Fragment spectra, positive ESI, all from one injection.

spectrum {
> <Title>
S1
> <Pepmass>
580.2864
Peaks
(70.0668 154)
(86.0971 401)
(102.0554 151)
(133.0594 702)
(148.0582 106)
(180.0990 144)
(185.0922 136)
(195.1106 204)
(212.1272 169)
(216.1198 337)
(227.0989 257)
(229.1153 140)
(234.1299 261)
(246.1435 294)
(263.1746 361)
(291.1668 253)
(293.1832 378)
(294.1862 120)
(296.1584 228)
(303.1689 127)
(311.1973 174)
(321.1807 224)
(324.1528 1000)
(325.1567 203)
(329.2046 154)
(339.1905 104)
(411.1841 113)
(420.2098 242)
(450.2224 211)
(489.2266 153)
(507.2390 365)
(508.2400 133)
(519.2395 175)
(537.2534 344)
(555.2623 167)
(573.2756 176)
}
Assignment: Low-mass fragments fit 102.0554 C4H8NO2+, 86.0971 C5H12N+. Possible markers: 86.0971 (leucine or isoleucine immonium). No confident formula. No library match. Retention 212 s.

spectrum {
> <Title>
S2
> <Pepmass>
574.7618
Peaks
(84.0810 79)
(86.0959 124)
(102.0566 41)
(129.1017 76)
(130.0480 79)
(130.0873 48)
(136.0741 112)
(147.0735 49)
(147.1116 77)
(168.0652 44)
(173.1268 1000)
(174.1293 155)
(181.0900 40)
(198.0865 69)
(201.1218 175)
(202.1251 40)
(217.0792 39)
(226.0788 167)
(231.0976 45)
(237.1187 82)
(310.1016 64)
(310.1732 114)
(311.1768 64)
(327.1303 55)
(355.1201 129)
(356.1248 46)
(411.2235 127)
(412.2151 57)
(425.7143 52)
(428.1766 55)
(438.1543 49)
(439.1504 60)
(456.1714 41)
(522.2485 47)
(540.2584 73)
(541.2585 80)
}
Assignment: Low-mass fragments fit 86.0959 C5H12N+, 84.0810 C5H10N+. No confident formula. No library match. Retention 212 s.

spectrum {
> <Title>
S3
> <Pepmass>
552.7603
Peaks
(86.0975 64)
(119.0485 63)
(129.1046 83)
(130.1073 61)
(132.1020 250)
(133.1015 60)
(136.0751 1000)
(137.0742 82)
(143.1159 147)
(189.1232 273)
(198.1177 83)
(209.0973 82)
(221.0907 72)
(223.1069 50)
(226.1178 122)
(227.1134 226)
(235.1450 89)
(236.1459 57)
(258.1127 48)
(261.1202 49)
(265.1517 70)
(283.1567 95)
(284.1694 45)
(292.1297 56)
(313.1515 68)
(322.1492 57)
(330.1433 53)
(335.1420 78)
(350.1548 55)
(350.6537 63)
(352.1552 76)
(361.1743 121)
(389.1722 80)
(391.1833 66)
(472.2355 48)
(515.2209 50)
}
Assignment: Low-mass fragments fit 133.1015 C10H13+, 132.1020 C6H14NO2+. No confident formula. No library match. Retention 215 s.

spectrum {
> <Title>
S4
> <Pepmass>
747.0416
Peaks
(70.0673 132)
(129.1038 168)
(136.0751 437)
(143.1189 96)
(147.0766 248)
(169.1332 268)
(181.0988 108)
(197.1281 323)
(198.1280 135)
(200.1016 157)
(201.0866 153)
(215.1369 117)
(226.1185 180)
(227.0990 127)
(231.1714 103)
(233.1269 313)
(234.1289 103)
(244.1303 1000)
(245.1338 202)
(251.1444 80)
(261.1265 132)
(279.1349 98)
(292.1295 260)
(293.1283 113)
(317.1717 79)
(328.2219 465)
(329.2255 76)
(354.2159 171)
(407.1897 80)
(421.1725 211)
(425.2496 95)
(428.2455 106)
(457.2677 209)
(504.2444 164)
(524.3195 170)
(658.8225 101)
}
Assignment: No confident formula. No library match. Retention 226 s.

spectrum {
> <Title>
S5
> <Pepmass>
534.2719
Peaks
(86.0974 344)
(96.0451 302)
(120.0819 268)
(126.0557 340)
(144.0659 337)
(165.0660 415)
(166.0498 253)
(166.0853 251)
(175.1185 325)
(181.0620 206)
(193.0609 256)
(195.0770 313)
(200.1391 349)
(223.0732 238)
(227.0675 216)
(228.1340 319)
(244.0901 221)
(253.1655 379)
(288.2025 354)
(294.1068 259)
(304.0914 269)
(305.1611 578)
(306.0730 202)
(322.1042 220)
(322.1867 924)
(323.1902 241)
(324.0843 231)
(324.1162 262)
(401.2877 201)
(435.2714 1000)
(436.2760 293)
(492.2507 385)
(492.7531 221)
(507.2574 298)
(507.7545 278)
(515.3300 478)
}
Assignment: Low-mass fragments fit 144.0659 C6H10NO3+, 126.0557 C6H8NO2+, 96.0451 C5H6NO+. No confident formula. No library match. Retention 239 s.

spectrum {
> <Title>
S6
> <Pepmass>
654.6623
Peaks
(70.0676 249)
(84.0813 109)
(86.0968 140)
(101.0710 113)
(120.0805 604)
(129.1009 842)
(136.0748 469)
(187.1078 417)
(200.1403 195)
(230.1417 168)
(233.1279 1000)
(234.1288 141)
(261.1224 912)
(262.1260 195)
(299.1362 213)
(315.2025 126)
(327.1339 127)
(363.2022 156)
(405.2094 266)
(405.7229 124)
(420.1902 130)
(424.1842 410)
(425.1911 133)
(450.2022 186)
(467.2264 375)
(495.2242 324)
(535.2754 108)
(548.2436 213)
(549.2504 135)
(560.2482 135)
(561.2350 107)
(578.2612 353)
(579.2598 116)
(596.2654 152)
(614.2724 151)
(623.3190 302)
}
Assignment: Low-mass fragments fit 120.0805 C8H10N+, 101.0710 C4H9N2O+, 86.0968 C5H12N+, 84.0813 C5H10N+. Possible markers: 120.0805 (phenylalanine immonium). No confident formula. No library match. Retention 249 s.

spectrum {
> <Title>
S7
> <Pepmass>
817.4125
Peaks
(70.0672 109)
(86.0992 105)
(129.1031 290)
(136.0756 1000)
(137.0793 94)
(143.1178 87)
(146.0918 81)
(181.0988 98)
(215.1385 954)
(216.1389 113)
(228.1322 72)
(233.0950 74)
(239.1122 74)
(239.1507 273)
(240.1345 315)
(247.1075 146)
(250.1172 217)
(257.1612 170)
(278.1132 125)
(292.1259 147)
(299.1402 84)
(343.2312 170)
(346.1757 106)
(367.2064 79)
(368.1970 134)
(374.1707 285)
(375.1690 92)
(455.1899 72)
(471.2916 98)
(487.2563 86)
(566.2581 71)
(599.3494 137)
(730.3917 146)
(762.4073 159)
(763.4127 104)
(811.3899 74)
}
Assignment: Low-mass fragments fit 146.0918 C5H12N3O2+, 129.1031 C6H13N2O+. No confident formula. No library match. Retention 256 s.

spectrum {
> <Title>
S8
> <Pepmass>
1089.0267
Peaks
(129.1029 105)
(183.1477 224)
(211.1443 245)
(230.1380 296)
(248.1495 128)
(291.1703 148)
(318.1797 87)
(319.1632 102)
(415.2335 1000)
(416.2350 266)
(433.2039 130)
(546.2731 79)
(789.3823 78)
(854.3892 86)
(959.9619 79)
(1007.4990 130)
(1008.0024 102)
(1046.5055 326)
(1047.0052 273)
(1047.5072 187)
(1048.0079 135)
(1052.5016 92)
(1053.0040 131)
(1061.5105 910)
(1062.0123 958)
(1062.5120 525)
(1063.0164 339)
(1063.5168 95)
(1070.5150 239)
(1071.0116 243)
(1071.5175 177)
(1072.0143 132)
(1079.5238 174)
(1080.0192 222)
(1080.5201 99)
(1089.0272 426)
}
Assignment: Precursor loses H2O to 1071.0116, HCN to 1062.0123, 2 H2O to 1053.0040. Low-mass fragments fit 129.1029 C6H13N2O+. No confident formula. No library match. Retention 262 s.

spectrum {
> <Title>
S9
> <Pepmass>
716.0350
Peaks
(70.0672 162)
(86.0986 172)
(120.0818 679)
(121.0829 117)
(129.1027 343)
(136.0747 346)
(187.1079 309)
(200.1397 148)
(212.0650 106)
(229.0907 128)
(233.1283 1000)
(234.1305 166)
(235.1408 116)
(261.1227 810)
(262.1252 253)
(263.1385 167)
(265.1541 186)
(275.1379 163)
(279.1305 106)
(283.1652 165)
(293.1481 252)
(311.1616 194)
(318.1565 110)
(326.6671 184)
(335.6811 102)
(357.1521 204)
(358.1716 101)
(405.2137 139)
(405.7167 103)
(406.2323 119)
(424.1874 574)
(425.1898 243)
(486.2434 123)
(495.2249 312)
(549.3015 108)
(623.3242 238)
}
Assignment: Low-mass fragments fit 129.1027 C6H13N2O+. No confident formula. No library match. Retention 262 s.

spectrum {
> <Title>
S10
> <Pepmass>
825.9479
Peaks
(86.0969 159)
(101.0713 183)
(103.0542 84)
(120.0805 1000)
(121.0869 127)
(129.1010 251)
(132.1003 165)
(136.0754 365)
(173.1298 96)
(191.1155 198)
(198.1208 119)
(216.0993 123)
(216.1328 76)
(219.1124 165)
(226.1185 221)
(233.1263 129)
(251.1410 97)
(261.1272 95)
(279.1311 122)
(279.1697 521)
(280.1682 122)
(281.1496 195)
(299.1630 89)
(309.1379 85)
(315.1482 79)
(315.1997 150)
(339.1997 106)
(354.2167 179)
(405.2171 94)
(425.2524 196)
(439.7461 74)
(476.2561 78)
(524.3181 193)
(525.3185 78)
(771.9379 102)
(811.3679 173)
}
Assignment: Low-mass fragments fit 121.0869 C5H13O3+, 120.0805 C8H10N+, 103.0542 C8H7+, 101.0713 C4H9N2O+, 86.0969 C5H12N+. Possible markers: 120.0805 (phenylalanine immonium), 86.0969 (leucine or isoleucine immonium). No confident formula. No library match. Retention 263 s.

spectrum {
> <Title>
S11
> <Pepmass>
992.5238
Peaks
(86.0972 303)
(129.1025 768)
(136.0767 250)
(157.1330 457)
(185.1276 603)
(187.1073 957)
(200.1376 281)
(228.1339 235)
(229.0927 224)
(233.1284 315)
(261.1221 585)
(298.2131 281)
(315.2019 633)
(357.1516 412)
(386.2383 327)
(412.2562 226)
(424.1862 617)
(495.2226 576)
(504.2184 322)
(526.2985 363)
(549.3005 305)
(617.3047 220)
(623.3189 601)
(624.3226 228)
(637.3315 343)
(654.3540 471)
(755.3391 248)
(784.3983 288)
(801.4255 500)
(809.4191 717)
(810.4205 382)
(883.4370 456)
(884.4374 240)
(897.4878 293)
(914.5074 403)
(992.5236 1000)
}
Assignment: Low-mass fragments fit 129.1025 C6H13N2O+, 86.0972 C5H12N+. Possible markers: 86.0972 (leucine or isoleucine immonium). No confident formula. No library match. Retention 264 s.

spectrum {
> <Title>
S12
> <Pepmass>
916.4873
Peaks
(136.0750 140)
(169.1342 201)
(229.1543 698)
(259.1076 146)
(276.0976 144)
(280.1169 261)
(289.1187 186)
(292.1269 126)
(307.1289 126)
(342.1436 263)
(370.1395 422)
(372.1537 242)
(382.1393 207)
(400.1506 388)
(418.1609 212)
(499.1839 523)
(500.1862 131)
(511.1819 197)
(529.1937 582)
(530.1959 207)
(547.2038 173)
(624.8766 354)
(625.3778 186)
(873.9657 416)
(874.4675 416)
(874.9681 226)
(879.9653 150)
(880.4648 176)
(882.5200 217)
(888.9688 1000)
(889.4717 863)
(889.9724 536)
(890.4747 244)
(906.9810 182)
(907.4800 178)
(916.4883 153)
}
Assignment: Precursor loses HCN to 889.4717, 2 H2O to 880.4648. Low-mass fragments fit 169.1342 C9H17N2O+. No confident formula. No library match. Retention 272 s.

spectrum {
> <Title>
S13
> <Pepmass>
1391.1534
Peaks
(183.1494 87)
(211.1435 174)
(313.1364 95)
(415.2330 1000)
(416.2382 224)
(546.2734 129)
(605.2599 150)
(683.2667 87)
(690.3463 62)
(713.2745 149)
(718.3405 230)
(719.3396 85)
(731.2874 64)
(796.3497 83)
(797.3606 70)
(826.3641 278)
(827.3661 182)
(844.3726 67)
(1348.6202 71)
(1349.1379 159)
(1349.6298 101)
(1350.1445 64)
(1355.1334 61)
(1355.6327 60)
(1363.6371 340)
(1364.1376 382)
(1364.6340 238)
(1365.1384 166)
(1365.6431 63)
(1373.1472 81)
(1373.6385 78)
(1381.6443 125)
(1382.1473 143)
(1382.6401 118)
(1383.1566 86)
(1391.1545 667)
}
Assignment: Precursor loses HCN to 1364.1376, C2H2O to 1349.1379. No confident formula. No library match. Retention 275 s.

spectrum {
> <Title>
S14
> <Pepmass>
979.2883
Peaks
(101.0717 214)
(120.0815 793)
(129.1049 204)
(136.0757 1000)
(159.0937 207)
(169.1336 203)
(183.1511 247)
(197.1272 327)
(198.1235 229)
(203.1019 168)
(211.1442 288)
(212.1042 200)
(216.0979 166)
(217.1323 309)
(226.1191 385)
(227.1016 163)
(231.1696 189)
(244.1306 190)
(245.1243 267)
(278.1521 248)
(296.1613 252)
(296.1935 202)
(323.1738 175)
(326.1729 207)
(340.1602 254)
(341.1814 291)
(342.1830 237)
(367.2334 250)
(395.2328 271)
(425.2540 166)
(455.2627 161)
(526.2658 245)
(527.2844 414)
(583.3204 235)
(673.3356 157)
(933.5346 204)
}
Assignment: Low-mass fragments fit 120.0815 C8H10N+, 101.0717 C4H9N2O+. Possible markers: 120.0815 (phenylalanine immonium). No confident formula. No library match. Retention 305 s.

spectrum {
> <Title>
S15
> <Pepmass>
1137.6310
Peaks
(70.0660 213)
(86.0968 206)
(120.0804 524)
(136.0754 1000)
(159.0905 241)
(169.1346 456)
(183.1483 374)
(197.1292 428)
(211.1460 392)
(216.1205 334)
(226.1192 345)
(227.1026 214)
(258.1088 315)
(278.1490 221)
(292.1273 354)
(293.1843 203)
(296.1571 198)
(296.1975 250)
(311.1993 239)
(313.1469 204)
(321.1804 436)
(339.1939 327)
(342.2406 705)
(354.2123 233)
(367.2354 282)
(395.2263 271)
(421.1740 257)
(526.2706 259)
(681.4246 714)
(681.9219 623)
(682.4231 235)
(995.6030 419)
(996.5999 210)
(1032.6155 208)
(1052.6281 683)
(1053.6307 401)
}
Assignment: Low-mass fragments fit 120.0804 C8H10N+, 86.0968 C5H12N+, 70.0660 C4H8N+. Possible markers: 120.0804 (phenylalanine immonium), 86.0968 (leucine or isoleucine immonium), 70.0660 (proline immonium). No confident formula. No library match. Retention 306 s.

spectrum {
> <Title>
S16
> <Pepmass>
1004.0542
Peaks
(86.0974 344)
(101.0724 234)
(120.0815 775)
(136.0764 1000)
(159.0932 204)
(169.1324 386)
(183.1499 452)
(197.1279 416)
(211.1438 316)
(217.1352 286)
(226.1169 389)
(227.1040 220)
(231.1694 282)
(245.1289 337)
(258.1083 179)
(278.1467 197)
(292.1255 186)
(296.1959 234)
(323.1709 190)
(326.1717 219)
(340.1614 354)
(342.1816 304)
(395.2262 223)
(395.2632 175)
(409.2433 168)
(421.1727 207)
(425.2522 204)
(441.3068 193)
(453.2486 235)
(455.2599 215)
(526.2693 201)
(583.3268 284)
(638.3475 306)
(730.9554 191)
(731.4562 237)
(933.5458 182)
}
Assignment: Low-mass fragments fit 136.0764 C8H10NO+, 120.0815 C8H10N+, 86.0974 C5H12N+. Possible markers: 136.0764 (tyrosine immonium), 120.0815 (phenylalanine immonium), 86.0974 (leucine or isoleucine immonium). No confident formula. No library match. Retention 307 s.

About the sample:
Source given for the study: food metagenome
Instrument: maXis
Study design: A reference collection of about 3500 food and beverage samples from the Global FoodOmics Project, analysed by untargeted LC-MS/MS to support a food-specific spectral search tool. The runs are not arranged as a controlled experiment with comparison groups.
Material: food and beverage
Extract: ethanol
Method: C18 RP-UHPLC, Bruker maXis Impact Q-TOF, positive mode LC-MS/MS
Dataset: Global Foodomics dataset 3500
Accession: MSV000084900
